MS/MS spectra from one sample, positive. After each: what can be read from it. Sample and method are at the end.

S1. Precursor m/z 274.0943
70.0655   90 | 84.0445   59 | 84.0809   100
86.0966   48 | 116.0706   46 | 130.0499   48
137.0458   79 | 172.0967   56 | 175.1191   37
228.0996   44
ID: Small ions: 130.0499 C5H8NO3+, 116.0706 C5H10NO2+, 86.0966 C5H12N+, 84.0809 C5H10N+, 84.0445 C4H6NO+, 70.0655 C4H8N+. Possible markers: 86.0966 (leucine or isoleucine immonium), 84.0809 (lysine or pipecolate immonium), 84.0445 (glutamate or glutamine fragment). Observed at 0.4 min.

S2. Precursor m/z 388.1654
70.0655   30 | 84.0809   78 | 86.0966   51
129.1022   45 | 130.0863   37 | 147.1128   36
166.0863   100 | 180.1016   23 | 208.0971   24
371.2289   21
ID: Tentative formulas, best first: C23H22N3O3+ (score 0.33, explains 96%). Small ions: 147.1128 C6H15N2O2+, 86.0966 C5H12N+, 84.0809 C5H10N+, 70.0655 C4H8N+. Possible markers: 86.0966 (leucine or isoleucine immonium), 84.0809 (lysine or pipecolate immonium), 70.0655 (proline immonium). Observed at 0.4 min.

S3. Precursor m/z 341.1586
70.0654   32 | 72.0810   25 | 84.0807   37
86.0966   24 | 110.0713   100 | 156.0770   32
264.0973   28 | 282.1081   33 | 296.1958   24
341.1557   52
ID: Small ions: 86.0966 C5H12N+, 84.0807 C5H10N+, 72.0810 C4H10N+, 70.0654 C4H8N+. Possible markers: 86.0966 (leucine or isoleucine immonium), 84.0807 (lysine or pipecolate immonium), 70.0654 (proline immonium). Observed at 0.6 min.

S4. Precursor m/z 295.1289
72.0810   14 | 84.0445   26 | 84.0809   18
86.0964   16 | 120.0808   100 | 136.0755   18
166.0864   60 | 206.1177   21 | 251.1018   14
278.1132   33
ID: [M+H]+ of C14H18N2O5; a weak lead is Glutamylphenylalanine, NC(CCC(=O)NC(Cc1ccccc1)C(=O)O)C(=O)O or something close to it. (p = 0.57). Observed at 1.5 min.
Fragment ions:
- 251.1018: C12H15N2O4+ (loss of C2H4O)
- 206.1177: C12H16NO2+ (loss of C2H3NO3)
- 166.0864: C9H12NO2+ (loss of C5H7NO3)
- 136.0755: C8H10NO+ (loss of C6H9NO4)
- 120.0808: C8H10N+ (loss of C6H9NO5)
- 86.0964: C5H12N+
- 84.0809: C5H10N+
- 84.0445: C4H6NO+
- 72.0810: C4H10N+
Possible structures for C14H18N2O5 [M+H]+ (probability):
- 18% Glutamylphenylalanine, NC(CCC(=O)NC(Cc1ccccc1)C(=O)O)C(=O)O
- 82% none of these

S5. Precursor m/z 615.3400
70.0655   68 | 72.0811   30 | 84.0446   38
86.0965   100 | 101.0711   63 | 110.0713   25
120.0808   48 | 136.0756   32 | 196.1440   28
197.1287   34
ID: Small ions: 120.0808 C8H10N+, 101.0711 C4H9N2O+, 86.0965 C5H12N+, 84.0446 C4H6NO+, 72.0811 C4H10N+, 70.0655 C4H8N+. Possible markers: 120.0808 (phenylalanine immonium), 86.0965 (leucine or isoleucine immonium), 84.0446 (glutamate or glutamine fragment). Observed at 2.1 min.

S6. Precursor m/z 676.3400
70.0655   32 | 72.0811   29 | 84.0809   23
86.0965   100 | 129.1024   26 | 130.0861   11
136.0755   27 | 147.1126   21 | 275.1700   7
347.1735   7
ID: Tentative formulas, best first: C29H50N5O13+ (score 0.08, explains 87%). Small ions: 147.1126 C6H15N2O2+, 86.0965 C5H12N+, 84.0809 C5H10N+, 72.0811 C4H10N+, 70.0655 C4H8N+. Possible markers: 86.0965 (leucine or isoleucine immonium), 84.0809 (lysine or pipecolate immonium), 70.0655 (proline immonium). Observed at 2.1 min.

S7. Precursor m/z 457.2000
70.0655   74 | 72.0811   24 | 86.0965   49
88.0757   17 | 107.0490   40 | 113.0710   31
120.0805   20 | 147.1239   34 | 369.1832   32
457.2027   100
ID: Small ions: 147.1239 C5H15N4O+, 120.0805 C8H10N+, 113.0710 C5H9N2O+, 88.0757 C4H10NO+, 86.0965 C5H12N+, 72.0811 C4H10N+, 70.0655 C4H8N+. Possible markers: 120.0805 (phenylalanine immonium), 86.0965 (leucine or isoleucine immonium), 70.0655 (proline immonium). Observed at 2.5 min.

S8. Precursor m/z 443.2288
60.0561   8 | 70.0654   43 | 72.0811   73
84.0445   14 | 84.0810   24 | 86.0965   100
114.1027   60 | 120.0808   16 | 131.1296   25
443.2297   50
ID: Ion C23H31N4O5+, likely [M+H]+ of C23H30N4O5; structure open. This scan alone may not settle the call. (p = 0.91). Observed at 2.6 min.
Fragment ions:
- 443.2297: C23H31N4O5+ (precursor)
- 131.1296: C5H15N4+
- 120.0808: C8H10N+
- 114.1027: C5H12N3+
- 86.0965: C5H12N+
- 84.0810: C5H10N+
- 84.0445: C4H6NO+
- 72.0811: C4H10N+
- 70.0654: C4H8N+

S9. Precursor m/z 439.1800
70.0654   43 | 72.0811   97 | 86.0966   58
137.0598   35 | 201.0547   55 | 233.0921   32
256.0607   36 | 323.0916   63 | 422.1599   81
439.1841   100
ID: Small ions: 86.0966 C5H12N+, 72.0811 C4H10N+, 70.0654 C4H8N+. Possible markers: 86.0966 (leucine or isoleucine immonium), 70.0654 (proline immonium). Observed at 2.6 min.

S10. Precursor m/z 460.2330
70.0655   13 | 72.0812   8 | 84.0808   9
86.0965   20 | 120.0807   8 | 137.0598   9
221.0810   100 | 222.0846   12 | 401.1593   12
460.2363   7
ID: Ion formula probably C25H34NO7+. (p = 0.66). Observed at 2.7 min.
Fragment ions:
- 460.2363: C25H34NO7+ (precursor)
- 401.1593: C22H25O7+ (loss of C3H9N)
- 221.0810: C12H13O4+
- 137.0598: C8H9O2+
- 120.0807: C8H10N+
- 86.0965: C5H12N+
- 84.0808: C5H10N+
- 72.0812: C4H10N+
- 70.0655: C4H8N+
Possible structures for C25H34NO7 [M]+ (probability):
- 11% COc1cc(CC(CO)Oc2ccc(C=CC(=O)OCC[N+](C)(C)C)cc2OC)ccc1O (in silico)
- 89% none of these

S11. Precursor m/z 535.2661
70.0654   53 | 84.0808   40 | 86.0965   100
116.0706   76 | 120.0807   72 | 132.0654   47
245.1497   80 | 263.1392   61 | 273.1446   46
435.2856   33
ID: Small ions: 132.0654 C5H10NO3+, 120.0807 C8H10N+, 116.0706 C5H10NO2+, 86.0965 C5H12N+, 84.0808 C5H10N+, 70.0654 C4H8N+. Possible markers: 120.0807 (phenylalanine immonium), 86.0965 (leucine or isoleucine immonium), 84.0808 (lysine or pipecolate immonium). Observed at 2.7 min.

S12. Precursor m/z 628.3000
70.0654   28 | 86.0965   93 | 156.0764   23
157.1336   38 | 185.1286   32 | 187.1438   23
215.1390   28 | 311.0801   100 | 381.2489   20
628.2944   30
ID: Small ions: 156.0764 C6H10N3O2+, 86.0965 C5H12N+, 70.0654 C4H8N+. Possible markers: 86.0965 (leucine or isoleucine immonium), 70.0654 (proline immonium). Observed at 3.1 min.

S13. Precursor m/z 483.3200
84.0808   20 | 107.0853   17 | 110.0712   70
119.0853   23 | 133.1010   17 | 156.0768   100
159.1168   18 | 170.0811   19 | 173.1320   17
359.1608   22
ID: Small ions: 173.1320 C13H17+, 159.1168 C12H15+, 133.1010 C10H13+, 119.0853 C9H11+, 107.0853 C8H11+, 84.0808 C5H10N+. Possible markers: 84.0808 (lysine or pipecolate immonium). Observed at 3.5 min.

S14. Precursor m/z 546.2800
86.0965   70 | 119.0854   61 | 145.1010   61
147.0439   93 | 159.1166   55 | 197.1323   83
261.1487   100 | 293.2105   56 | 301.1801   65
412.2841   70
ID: Small ions: 159.1166 C12H15+, 145.1010 C11H13+, 119.0854 C9H11+, 86.0965 C5H12N+. Possible markers: 86.0965 (leucine or isoleucine immonium). Observed at 3.5 min.

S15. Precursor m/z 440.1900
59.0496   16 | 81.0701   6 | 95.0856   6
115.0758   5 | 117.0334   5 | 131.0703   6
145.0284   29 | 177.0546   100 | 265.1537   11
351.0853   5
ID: Tentative formulas, best first: C21H30NO9+ (score 0.35, explains 92%). Small ions: 115.0758 C6H11O2+, 95.0856 C7H11+, 81.0701 C6H9+, 59.0496 C3H7O+. Observed at 3.8 min.

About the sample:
Organism: Mus musculus
Instrument: Q Exactive
Preparation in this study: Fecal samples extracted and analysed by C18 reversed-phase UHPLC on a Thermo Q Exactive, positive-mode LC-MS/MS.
Medium: regular chow diet
Latitude and longitude as deposited: 42.06 N, 87.67 W
Time: day 4 of sleep disruption
Material: feces
Method: C18 RP UHPLC, Q Exactive, positive mode
Strain: C57BL/6N
Treatment: control (no sleep disruption)
Project: ONR MouseStudy
